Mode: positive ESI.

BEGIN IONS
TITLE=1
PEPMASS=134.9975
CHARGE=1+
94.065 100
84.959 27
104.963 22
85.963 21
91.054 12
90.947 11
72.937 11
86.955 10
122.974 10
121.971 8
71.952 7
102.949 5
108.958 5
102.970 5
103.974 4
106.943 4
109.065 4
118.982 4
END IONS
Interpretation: Likely inorganic or metal-containing ion. RT = 6.4 min

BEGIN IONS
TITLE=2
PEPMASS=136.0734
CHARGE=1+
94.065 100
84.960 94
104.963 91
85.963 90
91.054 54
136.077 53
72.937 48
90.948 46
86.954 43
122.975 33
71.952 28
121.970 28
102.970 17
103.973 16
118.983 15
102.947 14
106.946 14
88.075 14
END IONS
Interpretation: Likely inorganic or metal-containing ion. This scan alone may not settle the call. RT = 6.4 min

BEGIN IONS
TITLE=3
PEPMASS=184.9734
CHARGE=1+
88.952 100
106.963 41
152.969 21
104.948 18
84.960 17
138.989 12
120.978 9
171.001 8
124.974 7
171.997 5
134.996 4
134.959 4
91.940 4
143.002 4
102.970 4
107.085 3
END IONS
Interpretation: Likely inorganic or metal-containing ion. RT = 6.4 min

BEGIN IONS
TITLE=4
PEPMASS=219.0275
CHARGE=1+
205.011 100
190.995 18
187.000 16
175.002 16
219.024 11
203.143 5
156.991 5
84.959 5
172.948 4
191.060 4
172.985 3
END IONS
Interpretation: Losses from the precursor: C2H4 to 190.995, CH4O to 187.000. RT = 6.4 min

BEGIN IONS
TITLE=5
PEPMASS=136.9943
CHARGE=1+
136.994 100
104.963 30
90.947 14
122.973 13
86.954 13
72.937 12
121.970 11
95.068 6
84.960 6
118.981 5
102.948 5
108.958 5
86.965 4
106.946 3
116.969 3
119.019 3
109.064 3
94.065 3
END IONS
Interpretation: Likely inorganic or metal-containing ion. RT = 6.4 min

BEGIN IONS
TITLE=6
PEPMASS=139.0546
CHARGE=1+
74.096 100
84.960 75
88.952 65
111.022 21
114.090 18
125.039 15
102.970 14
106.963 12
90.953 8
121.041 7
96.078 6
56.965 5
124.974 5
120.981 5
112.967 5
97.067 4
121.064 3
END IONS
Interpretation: Losses from the precursor: C2H4 to 111.022. RT = 6.4 min

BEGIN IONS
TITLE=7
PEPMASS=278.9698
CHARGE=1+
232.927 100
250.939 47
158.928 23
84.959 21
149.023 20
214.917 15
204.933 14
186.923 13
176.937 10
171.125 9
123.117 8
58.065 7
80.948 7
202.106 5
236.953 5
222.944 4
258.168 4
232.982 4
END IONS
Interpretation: Likely inorganic or metal-containing ion. RT = 6.4 min

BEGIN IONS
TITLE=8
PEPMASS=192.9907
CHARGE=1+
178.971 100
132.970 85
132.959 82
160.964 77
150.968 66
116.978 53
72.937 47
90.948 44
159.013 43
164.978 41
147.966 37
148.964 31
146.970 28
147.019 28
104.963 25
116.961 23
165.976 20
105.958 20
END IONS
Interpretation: Likely inorganic or metal-containing ion. RT = 6.5 min

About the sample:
Sample origin: Mus musculus
Acquired on: Q Exactive HF
Material: pancreatic islets
Study: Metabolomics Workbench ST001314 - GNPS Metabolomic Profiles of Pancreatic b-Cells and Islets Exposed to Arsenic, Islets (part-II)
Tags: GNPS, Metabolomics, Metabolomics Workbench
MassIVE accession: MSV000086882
